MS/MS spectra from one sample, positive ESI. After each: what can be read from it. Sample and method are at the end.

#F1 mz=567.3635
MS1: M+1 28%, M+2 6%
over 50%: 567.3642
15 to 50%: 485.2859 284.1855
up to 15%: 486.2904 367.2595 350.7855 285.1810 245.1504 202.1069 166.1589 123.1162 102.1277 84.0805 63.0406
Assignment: Tentative composition C30H51N2O8+. A better scan would help confirm this. Estimated probability 0.73. It comes off at 90 s. CE 30.
Assigned peaks: m/z 84.0805 C5H10N+; m/z 102.1277 C6H16N+; m/z 123.1162 C9H15+; m/z 166.1589 C11H20N+; m/z 202.1069 C9H16NO4+; m/z 284.1855 C15H26NO4+; m/z 285.1810 C14H25N2O4+; m/z 367.2595 C20H35N2O4+; m/z 485.2859 C24H41N2O8+; m/z 567.3642 precursor

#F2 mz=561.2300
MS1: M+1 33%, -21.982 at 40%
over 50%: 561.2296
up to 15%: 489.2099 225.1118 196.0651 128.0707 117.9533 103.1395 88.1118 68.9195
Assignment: Tentative composition C27H38NaO11+. Another ion of the same compound would help confirm this. It comes off at 89 s. CE 30.

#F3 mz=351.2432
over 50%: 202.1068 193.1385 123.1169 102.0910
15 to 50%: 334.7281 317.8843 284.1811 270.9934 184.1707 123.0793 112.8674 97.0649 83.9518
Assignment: Low-mass fragments fit 123.1169 C9H15+, 102.0910 C5H12NO+, 97.0649 C6H9O+. The spectrum may be mixed. It comes off at 88 s. CE 30.

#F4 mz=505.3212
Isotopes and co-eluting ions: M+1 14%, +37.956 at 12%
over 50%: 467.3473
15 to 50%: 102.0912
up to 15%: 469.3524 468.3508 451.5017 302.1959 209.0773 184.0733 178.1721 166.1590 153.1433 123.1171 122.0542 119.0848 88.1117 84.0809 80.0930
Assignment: Low-mass fragments fit 166.1590 C11H20N+, 119.0848 C9H11+, 102.0912 C5H12NO+, 84.0809 C5H10N+. It comes off at 88 s. CE 30.

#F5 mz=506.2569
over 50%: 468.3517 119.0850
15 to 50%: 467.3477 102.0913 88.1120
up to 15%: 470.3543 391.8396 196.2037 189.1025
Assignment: Low-mass fragments fit 119.0850 C9H11+, 102.0913 C5H12NO+, 88.1120 C5H14N+. The spectrum may be mixed. It comes off at 89 s. CE 30.

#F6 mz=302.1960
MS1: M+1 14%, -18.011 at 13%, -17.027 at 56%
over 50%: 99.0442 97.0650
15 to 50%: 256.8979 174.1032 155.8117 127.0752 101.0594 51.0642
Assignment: Tentative composition C15H28NO5+. Estimated probability 0.73. It comes off at 89 s. CE 30.
Assigned peaks: m/z 97.0650 C6H9O+; m/z 99.0442 C5H7O2+; m/z 101.0594 C5H9O2+; m/z 127.0752 C7H11O2+; m/z 174.1032 C12H14O+•

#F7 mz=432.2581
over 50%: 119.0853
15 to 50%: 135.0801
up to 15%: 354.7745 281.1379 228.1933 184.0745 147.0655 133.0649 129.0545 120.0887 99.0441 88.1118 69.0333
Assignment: Low-mass fragments fit 135.0801 C9H11O+, 119.0853 C9H11+, 88.1118 C5H14N+. Tentative formulas, best first: C21H38NO8+ (score 0.28, explains 68%). The spectrum may be mixed. It comes off at 89 s. CE 30.

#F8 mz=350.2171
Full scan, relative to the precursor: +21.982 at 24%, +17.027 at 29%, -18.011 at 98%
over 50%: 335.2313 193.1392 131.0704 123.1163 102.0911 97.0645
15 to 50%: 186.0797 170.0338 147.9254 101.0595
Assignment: Tentative composition C16H32NO7+. A better scan would help confirm this. Estimated probability 0.89. It comes off at 89 s. CE 30.
Assigned peaks: m/z 97.0645 C6H9O+; m/z 101.0595 C5H9O2+; m/z 102.0911 C5H12NO+; m/z 123.1163 C9H15+; m/z 131.0704 C6H11O3+

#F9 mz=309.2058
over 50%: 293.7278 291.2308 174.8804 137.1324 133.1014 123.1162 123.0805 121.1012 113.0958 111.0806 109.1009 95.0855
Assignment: Tentative composition C18H29O4+. Estimated probability 0.89. The spectrum may be mixed. It comes off at 87 s. CE 30.
Assigned peaks: m/z 95.0855 C7H11+; m/z 109.1009 C8H13+; m/z 111.0806 C7H11O+; m/z 113.0958 C7H13O+; m/z 121.1012 C9H13+; m/z 123.0805 C8H11O+; m/z 123.1162 C9H15+; m/z 133.1014 C10H13+; m/z 137.1324 C10H17+
Ranked candidates for C18H28O4 [M+H]+: CC(C)=CCCC(C)=CCCC(C)=CCOC(=O)CC(=O)O (14%); not listed (86%)

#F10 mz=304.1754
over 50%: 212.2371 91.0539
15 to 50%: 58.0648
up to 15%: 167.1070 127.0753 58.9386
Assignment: Tentative composition C14H26NO6+. Estimated probability 0.65. The spectrum may be mixed. It comes off at 88 s. CE 30.
Assigned peaks: m/z 91.0539 C7H7+; m/z 127.0753 C7H11O2+; m/z 167.1070 C10H15O2+
Ranked candidates for C14H22O6 [M+NH4]+: C=C(C)C(=O)OCCOCCOCCOC(=O)C(=C)C (39%); not listed (61%)

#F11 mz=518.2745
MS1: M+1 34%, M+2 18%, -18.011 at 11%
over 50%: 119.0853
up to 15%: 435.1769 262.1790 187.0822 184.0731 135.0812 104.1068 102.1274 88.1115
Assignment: Low-mass fragments fit 119.0853 C9H11+, 104.1068 C5H14NO+, 102.1274 C6H16N+, 88.1115 C5H14N+. It comes off at 87 s. CE 30.

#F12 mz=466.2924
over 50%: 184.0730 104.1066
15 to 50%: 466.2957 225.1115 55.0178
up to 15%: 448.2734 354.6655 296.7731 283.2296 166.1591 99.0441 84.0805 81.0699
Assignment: A weak lead: LPC 14:1, C22H44NO7P, [M+H]+. Estimated probability 0.63. The spectrum may be mixed. It comes off at 87 s. CE 30.
Assigned peaks: m/z 55.0178 C3H3O+; m/z 81.0699 C6H9+; m/z 84.0805 C5H10N+; m/z 99.0441 C5H7O2+; m/z 104.1066 C5H14NO+; m/z 166.1591 C11H20N+; m/z 184.0730 C5H15NO4P+; m/z 225.1115 C12H17O4+; m/z 466.2957 precursor

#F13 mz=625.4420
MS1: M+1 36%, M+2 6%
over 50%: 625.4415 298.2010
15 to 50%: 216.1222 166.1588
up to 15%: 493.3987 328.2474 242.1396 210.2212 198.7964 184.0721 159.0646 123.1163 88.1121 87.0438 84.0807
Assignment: Mass differences fit C5H8O4 to 493.3987. Tentative formulas, best first: C34H61N2O8+ (score 0.88, explains 90%). Assuming C34H61N2O8+: fragments: 493.3987 C29H53N2O4+, 328.2474 C18H34NO4+, 298.2010 C16H28NO4+, 216.1222 C10H18NO4+, 210.2212 C14H28N+, 166.1588 C11H20N+, 123.1163 C9H15+, 88.1121 C5H14N+, 87.0438 C4H7O2+, 84.0807 C5H10N+. It comes off at 88 s. CE 30.

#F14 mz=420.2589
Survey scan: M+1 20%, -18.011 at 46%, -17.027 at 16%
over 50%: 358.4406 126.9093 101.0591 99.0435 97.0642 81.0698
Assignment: Tentative composition C20H38NO8+. Estimated probability 0.52. It comes off at 90 s. CE 30.
Assigned peaks: m/z 81.0698 C6H9+; m/z 97.0642 C6H9O+; m/z 99.0435 C5H7O2+; m/z 101.0591 C5H9O2+

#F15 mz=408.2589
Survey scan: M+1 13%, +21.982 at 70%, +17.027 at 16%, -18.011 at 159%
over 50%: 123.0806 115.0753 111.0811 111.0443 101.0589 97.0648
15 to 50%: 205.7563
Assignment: Tentative composition C19H38NO8+. A better scan would help confirm this. Estimated probability 0.71. It comes off at 88 s. CE 30.
Assigned peaks: m/z 97.0648 C6H9O+; m/z 101.0589 C5H9O2+; m/z 111.0443 C6H7O2+; m/z 111.0811 C7H11O+; m/z 115.0753 C6H11O2+; m/z 123.0806 C8H11O+

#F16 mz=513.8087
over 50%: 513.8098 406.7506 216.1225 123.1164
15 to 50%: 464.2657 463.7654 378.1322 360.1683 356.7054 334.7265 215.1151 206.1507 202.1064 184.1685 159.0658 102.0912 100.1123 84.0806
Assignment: Low-mass fragments fit 159.0658 C8H7N4+, 123.1164 C9H15+, 102.0912 C5H12NO+, 100.1123 C6H14N+, 84.0806 C5H10N+. The spectrum may be mixed. It comes off at 88 s. CE 30.

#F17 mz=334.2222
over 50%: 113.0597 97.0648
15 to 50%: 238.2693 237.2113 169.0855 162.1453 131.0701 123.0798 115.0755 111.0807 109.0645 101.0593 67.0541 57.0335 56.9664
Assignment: Likely formula C16H28O6 ([M+NH4]+, ion C16H32NO6+). Estimated probability 0.73. The spectrum may be mixed. It comes off at 88 s. CE 30.
Assigned peaks: m/z 57.0335 C3H5O+; m/z 67.0541 C5H7+; m/z 97.0648 C6H9O+; m/z 101.0593 C5H9O2+; m/z 109.0645 C7H9O+; m/z 111.0807 C7H11O+; m/z 113.0597 C6H9O2+; m/z 115.0755 C6H11O2+; m/z 123.0798 C8H11O+; m/z 131.0701 C6H11O3+; m/z 169.0855 C9H13O3+

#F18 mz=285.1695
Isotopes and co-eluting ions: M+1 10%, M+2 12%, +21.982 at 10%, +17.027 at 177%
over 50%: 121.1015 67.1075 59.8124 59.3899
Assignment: Composition C15H25O5+; not identified further. Another ion of the same compound would help confirm this. Much of the strong signal is not assigned to this ion. It comes off at 89 s. CE 30.

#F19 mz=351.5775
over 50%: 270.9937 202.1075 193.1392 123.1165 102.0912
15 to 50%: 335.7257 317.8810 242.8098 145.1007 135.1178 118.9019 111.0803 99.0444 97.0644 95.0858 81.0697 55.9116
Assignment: Low-mass fragments fit 145.1007 C11H13+, 123.1165 C9H15+, 111.0803 C7H11O+, 102.0912 C5H12NO+, 97.0644 C6H9O+, 95.0858 C7H11+, 81.0697 C6H9+. The spectrum may be mixed. It comes off at 87 s. CE 30.

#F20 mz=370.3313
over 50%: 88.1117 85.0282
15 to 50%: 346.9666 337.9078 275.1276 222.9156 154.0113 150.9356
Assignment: Tentative composition C22H44NO3+. The spectrum may be mixed. It comes off at 87 s. CE 30.

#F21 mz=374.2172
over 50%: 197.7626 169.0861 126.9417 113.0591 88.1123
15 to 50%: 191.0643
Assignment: Tentative composition C18H32NO7+. A better scan would help confirm this. Estimated probability 0.83. The spectrum may be mixed. It comes off at 89 s. CE 30.
Assigned peaks: m/z 88.1123 C5H14N+; m/z 113.0591 C6H9O2+; m/z 169.0861 C9H13O3+

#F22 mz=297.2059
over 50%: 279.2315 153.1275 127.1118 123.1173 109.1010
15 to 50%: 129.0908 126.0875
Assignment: Tentative composition C17H29O4+. Estimated probability 0.62. The spectrum may be mixed. It comes off at 89 s. CE 30.
Assigned peaks: m/z 109.1010 C8H13+; m/z 123.1173 C9H15+; m/z 127.1118 C8H15O+; m/z 129.0908 C7H13O2+; m/z 153.1275 C10H17O+

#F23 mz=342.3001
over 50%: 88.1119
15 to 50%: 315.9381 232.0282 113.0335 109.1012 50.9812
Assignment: Tentative composition C20H40NO3+. Much of the strong signal is not assigned to this ion. The spectrum may be mixed. It comes off at 87 s. CE 30.

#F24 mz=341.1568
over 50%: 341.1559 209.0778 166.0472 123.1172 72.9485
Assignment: Tentative composition C15H26NaO7+. Another ion of the same compound would help confirm this. Estimated probability 0.80. The spectrum may be mixed. It comes off at 88 s. CE 30.
Assigned peaks: m/z 123.1172 C9H15+; m/z 209.0778 C9H14NaO4+; m/z 341.1559 precursor

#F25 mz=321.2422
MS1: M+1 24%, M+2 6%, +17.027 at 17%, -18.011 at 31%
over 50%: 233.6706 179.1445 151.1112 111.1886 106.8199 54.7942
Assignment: Composition C20H33O3+; not identified further. A better scan would help confirm this. Much of the strong signal is not assigned to this ion. It comes off at 87 s. CE 30.

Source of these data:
Source: Caenorhabditis elegans
Mass spectrometer: Thermo Orbitrap ID-X Tribrid
Sample metadata: method: positive mode lipidomics, C18; genotype: osm-8(dr170) ptr-23(dr180) double mutant; medium: NGM plates with OP50, 51 mM NaCl; time: day 1 adult; material: whole worms (day 1 adults); chromatography: Reversed phase; Thermo Accucore Vanquish C18+ UHPLC (100 x 2.1mm, 1.5um)
Project: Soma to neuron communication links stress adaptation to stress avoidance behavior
